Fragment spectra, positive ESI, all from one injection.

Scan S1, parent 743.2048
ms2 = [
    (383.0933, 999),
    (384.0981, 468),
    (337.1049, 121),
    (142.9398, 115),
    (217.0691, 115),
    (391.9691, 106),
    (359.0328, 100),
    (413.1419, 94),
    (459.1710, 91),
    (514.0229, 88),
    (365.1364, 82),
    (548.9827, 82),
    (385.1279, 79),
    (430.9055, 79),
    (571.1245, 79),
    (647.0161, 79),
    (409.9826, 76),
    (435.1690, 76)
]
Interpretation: Formula candidates: C32H39O20+ 0.45. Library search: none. Retention 1.8 min.

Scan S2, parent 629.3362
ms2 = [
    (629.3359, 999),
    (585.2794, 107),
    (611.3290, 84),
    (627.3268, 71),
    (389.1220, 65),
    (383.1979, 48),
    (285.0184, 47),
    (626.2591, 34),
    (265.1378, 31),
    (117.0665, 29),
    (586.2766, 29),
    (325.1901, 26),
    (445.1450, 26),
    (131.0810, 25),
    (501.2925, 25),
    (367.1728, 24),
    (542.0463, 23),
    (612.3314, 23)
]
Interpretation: Formula candidates: C38H46FN2O5+ 0.76; C29H49N4O11+ 0.12. Top candidate: [M+H]+ of C38H45FN2O5. If C38H46FN2O5+: peaks explained: 611.3290 C38H44FN2O4+, 585.2794 C35H38FN2O5+, 445.1450 C27H22FO5+, 265.1378 C19H18F+, 131.0810 C5H11N2O2+, 117.0665 C4H9N2O2+. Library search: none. Retention 2.6 min.

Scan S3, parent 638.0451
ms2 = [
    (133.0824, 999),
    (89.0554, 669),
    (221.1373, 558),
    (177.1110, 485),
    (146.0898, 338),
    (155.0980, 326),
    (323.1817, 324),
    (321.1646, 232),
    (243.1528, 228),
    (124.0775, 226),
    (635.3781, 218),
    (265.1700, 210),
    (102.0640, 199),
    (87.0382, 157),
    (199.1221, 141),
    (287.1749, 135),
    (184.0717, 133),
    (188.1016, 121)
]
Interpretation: Low-mass fragments fit 102.0640 C3H8N3O+. No confident formula. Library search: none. Retention 3.2 min.

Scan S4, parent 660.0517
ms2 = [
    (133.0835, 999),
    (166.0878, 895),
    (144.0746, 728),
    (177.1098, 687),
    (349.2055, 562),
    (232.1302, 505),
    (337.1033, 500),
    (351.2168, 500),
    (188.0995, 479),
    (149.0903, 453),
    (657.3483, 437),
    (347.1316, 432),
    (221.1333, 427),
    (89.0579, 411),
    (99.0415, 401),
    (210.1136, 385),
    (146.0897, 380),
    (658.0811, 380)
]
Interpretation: Low-mass fragments fit 149.0903 C5H13N2O3+, 144.0746 C5H10N3O2+, 89.0579 C4H9O2+. Possible markers: 89.0579 (polyethylene glycol unit). No confident formula. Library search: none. Retention 3.2 min.

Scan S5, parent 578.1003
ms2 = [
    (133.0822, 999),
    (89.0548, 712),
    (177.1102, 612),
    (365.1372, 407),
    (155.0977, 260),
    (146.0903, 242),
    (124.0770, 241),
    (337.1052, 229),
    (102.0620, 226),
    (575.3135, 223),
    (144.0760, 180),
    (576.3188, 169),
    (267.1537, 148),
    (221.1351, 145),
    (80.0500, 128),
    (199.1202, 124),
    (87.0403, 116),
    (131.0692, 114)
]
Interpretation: Low-mass fragments fit 146.0903 C5H12N3O2+, 80.0500 C5H6N+. No confident formula. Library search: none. Retention 3.3 min.

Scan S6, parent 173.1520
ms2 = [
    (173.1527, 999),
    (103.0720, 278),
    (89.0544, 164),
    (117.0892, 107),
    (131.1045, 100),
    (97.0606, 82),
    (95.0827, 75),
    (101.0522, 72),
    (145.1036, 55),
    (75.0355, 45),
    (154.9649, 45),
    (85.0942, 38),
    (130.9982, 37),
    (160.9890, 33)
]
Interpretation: Losses from the precursor: C3H6 to 131.1045, C4H8 to 117.0892. No confident formula. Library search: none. Retention 4.2 min.

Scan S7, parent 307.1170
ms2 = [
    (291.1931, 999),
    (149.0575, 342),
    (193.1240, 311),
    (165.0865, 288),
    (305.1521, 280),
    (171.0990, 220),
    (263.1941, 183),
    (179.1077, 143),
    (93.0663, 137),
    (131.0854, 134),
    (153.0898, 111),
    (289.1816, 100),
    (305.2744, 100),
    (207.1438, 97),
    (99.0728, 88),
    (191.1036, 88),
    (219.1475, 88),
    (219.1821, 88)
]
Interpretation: Losses from the precursor: C6H8O6 to 131.0854. Low-mass fragments fit 131.0854 C10H11+. No confident formula. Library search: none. Retention 4.4 min.

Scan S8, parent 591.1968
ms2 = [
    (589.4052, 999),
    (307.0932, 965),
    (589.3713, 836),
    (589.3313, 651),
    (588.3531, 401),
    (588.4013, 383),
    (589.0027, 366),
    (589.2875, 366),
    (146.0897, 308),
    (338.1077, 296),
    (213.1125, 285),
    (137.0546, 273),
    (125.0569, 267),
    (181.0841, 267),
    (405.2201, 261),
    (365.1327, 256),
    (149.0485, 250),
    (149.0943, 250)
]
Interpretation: Ion formula C34H32NaO8+; adduct and structure open. A better scan would help confirm this. Retention 4.4 min.

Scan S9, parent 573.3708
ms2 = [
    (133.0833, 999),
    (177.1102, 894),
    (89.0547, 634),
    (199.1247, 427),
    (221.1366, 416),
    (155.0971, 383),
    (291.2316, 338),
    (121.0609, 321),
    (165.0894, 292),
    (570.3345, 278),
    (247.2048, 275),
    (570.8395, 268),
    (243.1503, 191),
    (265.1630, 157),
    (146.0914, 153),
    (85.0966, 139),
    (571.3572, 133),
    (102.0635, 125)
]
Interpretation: No confident formula. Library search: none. Retention 4.7 min.

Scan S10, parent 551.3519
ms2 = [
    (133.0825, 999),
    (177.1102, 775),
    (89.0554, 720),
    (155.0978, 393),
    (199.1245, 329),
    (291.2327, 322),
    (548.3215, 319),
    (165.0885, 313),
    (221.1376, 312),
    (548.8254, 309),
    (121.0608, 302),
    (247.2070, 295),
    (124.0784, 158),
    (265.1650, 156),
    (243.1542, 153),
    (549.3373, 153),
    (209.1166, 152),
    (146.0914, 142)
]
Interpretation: No confident formula. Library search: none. Retention 4.7 min.

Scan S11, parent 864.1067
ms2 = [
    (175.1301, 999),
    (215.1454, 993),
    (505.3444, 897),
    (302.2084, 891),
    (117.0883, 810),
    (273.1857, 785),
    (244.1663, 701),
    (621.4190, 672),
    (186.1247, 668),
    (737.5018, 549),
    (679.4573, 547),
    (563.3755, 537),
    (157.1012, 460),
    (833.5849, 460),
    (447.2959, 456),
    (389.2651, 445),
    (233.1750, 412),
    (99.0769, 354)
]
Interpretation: Low-mass fragments fit 157.1012 C12H13+. No confident formula. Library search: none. Retention 6.6 min.

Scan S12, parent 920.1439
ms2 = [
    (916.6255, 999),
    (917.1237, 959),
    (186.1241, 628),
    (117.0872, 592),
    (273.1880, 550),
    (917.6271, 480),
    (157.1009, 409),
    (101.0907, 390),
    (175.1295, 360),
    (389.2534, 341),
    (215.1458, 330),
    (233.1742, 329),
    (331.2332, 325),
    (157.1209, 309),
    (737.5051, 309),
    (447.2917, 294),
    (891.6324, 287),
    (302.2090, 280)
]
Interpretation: Low-mass fragments fit 157.1009 C12H13+. No confident formula. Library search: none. Retention 7.0 min.

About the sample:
Species: Homo sapiens
Instrument: maXis
Study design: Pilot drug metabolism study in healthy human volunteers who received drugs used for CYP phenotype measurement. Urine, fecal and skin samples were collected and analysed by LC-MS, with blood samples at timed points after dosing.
Material: skin
Clinical group: healthy
Project: DrugMetabolism
